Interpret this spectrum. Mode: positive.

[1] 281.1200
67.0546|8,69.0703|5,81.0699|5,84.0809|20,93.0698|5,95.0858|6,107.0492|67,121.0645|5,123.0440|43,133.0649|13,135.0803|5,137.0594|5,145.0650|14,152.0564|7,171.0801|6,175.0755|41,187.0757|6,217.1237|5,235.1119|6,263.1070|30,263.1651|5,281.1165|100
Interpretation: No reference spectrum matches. No confident formula. Small ions: 135.0803 C9H11O+, 123.0440 C7H7O2+, 107.0492 C7H7O+, 95.0858 C7H11+, 93.0698 C7H9+, 81.0699 C6H9+, 69.0703 C5H9+, 67.0546 C5H7+. Elutes at 188 s.

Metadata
Source: Mus musculus
Mass spectrometer: Q Exactive
Time: post stress
Strain: C57BL/6N
Latitude and longitude as deposited: 42.06 N, 87.67 W
Material: stool
Method: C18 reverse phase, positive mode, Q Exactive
Treatment: BBS (control)
Extract: methanol-water (1:1)
Sleep: ad libitum
Project: ONR Primary - Stool
